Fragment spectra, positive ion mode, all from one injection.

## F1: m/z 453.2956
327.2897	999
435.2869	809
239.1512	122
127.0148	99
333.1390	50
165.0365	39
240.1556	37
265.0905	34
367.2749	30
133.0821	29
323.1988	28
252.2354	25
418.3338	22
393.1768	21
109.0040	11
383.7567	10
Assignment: Likely formula C22H45O7P ([M+H]+, ion C22H46O7P+). Estimated probability 0.82. tR 192 s.
Structure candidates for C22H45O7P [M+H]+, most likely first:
  CCCCCCCCCCCCCCCCC(=O)OCC(O)COP(=O)(OC)OC (in silico), p=15%
  none of these, p=85%
Peaks:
  435.2869: C22H44O6P+ loss of H2O
  327.2897: C20H39O3+
  127.0148: C2H8O4P+

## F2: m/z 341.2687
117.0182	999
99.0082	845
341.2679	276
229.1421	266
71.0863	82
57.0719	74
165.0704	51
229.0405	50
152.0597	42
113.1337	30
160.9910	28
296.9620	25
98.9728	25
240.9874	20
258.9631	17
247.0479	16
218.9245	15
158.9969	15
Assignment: Likely Bis(2-ethylhexyl), CCCCC(CC)COC(=O)C=CC(=O)OCC(CC)CCCC (C20H36O4, [M+H]+). Likely class: Fatty Acyls. Estimated probability 0.79. tR 207 s.
Structure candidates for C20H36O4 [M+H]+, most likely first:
  Bis(2-ethylhexyl), CCCCC(CC)COC(=O)C=CC(=O)OCC(CC)CCCC, p=79%
  none of these, p=21%
Peaks:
  341.2679: C20H37O4+ (precursor)
  229.1421: C12H21O4+ (*OC(=O)C=CC(=O)OCC(CC)CCCC)
  117.0182: C4H5O4+
  99.0082: C4H3O3+
  71.0863: C5H11+

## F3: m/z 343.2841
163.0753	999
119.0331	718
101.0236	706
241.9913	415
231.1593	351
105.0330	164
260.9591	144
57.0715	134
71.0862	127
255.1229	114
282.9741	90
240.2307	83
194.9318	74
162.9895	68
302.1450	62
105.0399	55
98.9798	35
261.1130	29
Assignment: Candidate ion formulas, none certain: C20H39O4+ (50% of fragment height). If right, neutral C20H38O4, [M+H]+. Assuming C20H39O4+: assigned ions: 231.1593 C12H23O4+, 119.0331 C4H7O4+, 105.0330 C7H5O+, 101.0236 C4H5O3+, 71.0862 C5H11+. tR 221 s.

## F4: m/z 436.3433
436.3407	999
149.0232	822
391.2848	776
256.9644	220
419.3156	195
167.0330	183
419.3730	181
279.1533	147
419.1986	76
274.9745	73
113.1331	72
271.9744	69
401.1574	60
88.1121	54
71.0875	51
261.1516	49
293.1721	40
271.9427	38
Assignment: Likely formula C26H42O4 ([M+NH4]+, ion C26H46NO4+). Likely class: Benzene and substituted derivatives. This scan alone may not settle the call. Estimated probability 0.89. tR 222 s.
Peaks:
  436.3407: C26H46NO4+ (precursor)
  419.3156: C26H43O4+ loss of NH3
  391.2848: C24H39O4+ loss of C2H7N
  293.1721: C17H25O4+
  167.0330: C8H7O4+
  149.0232: C8H5O3+
  113.1331: C8H17+

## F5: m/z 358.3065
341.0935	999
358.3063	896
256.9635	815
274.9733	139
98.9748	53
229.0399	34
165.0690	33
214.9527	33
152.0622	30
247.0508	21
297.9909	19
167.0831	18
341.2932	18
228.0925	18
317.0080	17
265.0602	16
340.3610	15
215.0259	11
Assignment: Ion formula C22H41NNaO+; adduct and structure open. Another ion of the same compound would help confirm this. Much of the strong signal is not assigned to this ion. tR 229 s.

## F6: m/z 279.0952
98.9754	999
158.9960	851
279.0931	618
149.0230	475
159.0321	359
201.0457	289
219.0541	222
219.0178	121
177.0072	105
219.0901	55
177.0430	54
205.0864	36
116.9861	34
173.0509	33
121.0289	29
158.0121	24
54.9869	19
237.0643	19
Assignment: Ion formula C18H16OP+; adduct and structure open. Much of the strong signal is not assigned to this ion. tR 246 s.

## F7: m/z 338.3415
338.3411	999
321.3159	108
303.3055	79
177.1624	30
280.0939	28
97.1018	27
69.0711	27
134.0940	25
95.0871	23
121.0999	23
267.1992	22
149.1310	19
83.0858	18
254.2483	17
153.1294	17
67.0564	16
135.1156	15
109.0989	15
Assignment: Ion formula C22H44NO+; adduct and structure open. Estimated probability 0.99. tR 265 s.
Peaks:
  338.3411: C22H44NO+ (precursor)
  321.3159: C22H41O+ loss of NH3
  303.3055: C22H39+ loss of H2O + NH3
  254.2483: C16H32NO+ loss of C6H12
  177.1624: C13H21+
  149.1310: C11H17+
  135.1156: C10H15+
  121.0999: C9H13+
  97.1018: C7H13+
  83.0858: C6H11+
  69.0711: C5H9+

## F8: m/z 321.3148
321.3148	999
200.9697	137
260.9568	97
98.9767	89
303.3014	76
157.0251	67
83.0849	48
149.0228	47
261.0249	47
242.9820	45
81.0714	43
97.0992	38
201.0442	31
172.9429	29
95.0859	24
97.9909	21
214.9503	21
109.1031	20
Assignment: Best ion formula, uncertain: C22H41O+. The call may need more than this one scan. tR 273 s.

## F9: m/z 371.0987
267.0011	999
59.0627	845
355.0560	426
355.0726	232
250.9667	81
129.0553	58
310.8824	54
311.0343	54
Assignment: Reads as siloxane background ion. Estimated probability 0.95. tR 321 s.

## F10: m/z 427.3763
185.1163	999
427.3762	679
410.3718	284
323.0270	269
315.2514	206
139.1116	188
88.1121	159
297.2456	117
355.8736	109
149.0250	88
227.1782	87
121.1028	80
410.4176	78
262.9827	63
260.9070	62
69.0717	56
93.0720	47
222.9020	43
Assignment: Likely formula C26H50O4 ([M+H]+, ion C26H51O4+). Likely class: Fatty Acyls. Estimated probability 0.81. tR 330 s.
Structure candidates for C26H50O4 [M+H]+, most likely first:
  bis (2ethylhexyl) sebacate, CCCCC(CC)COC(=O)CCCCCCCCC(=O)OCC(CC)CCCC, p=14%
  Dioctyl sebacate, CCCCCCCCOC(=O)CCCCCCCCC(=O)OCCCCCCCC, p=5%
  none of these, p=81%
Peaks:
  427.3762: C26H51O4+ (precursor)
  315.2514: C18H35O4+
  227.1782: C17H23+
  185.1163: C10H17O3+
  139.1116: C9H15O+

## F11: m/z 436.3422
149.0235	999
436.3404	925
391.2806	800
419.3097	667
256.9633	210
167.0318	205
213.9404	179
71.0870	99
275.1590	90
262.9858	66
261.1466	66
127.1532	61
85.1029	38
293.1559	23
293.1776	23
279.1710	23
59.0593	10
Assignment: Best ion formula, uncertain: C26H46NO4+. The call may need more than this one scan. tR 369 s.

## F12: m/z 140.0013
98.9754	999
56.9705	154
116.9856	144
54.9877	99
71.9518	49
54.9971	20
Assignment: Reads as inorganic or metal-containing ion. This scan alone may not settle the call. Estimated probability 0.68. tR 392 s.

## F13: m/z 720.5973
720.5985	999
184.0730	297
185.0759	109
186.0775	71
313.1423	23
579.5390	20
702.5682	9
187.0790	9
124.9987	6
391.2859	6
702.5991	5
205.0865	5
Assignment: Candidate ion formulas, none certain: C39H83N3O6P+ (91% of fragment height). tR 399 s.

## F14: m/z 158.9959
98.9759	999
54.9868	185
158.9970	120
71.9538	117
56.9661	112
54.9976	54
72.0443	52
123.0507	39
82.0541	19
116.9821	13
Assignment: Reads as inorganic or metal-containing ion. Estimated probability 0.80. tR 401 s.

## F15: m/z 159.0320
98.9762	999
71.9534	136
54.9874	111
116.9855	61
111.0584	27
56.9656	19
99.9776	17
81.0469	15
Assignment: Reads as inorganic or metal-containing ion. Estimated probability 0.80. tR 423 s.

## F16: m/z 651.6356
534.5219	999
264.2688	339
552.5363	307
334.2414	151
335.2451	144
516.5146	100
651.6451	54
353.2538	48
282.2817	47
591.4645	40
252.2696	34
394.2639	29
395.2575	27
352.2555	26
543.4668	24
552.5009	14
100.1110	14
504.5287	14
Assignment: Probably Cer 41:2;O2, C41H79NO3, as [M+NH4]+. Estimated probability 0.89. tR 428 s.
Peaks:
  651.6451: C41H83N2O3+ (precursor)
  552.5363: C35H70NO3+ loss of C6H13N
  534.5219: C35H68NO2+
  264.2688: C18H34N+

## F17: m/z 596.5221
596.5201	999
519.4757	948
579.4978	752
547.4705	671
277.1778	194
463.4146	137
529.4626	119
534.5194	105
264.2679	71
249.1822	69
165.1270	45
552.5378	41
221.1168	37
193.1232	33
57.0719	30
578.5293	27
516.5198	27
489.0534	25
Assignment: Best ion formula, uncertain: C36H70NO5+. Estimated probability 0.62. tR 437 s.
Peaks:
  596.5201: C36H70NO5+ (precursor)
  579.4978: C36H67O5+ loss of NH3
  552.5378: C35H70NO3+ loss of CO2
  547.4705: C35H63O4+ loss of CH7NO
  529.4626: C35H61O3+ loss of CH9NO2
  519.4757: C34H63O3+ loss of C2H7NO2
  463.4146: C30H55O3+
  277.1778: C17H25O3+
  264.2679: C18H34N+
  165.1270: C11H17O+

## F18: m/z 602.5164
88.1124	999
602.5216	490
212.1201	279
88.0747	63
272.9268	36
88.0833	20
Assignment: Fragments with one fitting formula: 88.1124 C5H14N+, 88.0747 C4H10NO+. Candidate ion formulas, none certain: C38H68NO4+ (84% of fragment height). tR 439 s.

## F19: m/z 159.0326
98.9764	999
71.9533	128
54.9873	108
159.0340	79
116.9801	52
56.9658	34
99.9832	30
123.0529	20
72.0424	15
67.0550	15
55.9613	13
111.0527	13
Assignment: Reads as inorganic or metal-containing ion. Estimated probability 0.80. tR 454 s.

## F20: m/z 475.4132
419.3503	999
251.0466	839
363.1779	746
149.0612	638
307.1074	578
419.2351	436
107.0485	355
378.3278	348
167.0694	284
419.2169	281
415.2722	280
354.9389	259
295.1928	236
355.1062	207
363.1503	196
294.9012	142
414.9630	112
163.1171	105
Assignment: Ion formula C31H55O3+; adduct and structure open. This scan alone may not settle the call. tR 495 s.

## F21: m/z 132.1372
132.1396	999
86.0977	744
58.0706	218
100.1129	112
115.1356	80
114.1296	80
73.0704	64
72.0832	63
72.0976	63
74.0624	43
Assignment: Likely formula C7H17NO ([M+H]+, ion C7H18NO+). Likely class: Organonitrogen compounds. Estimated probability 0.89. tR 496 s.
Peaks:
  132.1396: C7H18NO+ (precursor)
  100.1129: C6H14N+ loss of CH4O
  86.0977: C5H12N+ loss of C2H6O

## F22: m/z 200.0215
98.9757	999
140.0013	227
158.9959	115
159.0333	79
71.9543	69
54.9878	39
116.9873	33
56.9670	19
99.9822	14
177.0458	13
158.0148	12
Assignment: Likely calcium adduct ion: CaC6H10NO4+. Estimated probability 0.80. tR 497 s.

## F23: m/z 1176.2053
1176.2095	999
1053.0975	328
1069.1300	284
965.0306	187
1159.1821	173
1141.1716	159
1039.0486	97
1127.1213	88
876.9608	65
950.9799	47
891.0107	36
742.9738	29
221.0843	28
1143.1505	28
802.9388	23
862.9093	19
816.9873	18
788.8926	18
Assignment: Neutral losses: NH3 to 1159.1821, H2O + NH3 to 1141.1716. tR 519 s.

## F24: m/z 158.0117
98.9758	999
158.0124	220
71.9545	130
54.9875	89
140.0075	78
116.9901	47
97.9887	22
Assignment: Reads as inorganic or metal-containing ion. Estimated probability 0.80. tR 530 s.

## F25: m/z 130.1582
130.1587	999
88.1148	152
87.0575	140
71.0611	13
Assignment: Best ion formula, uncertain: C8H20N+. tR 551 s.

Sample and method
Study design: Lipidomics of retinal exudates in Coats disease, comparing subretinal fluid and cyst/blood-derived material with plasma from patients and a control. Pooled plasma, lipid standards and experiment pools serve as quality and reference samples.
Run type: standard
Method: positive mode
Material: lipid standards
Dataset: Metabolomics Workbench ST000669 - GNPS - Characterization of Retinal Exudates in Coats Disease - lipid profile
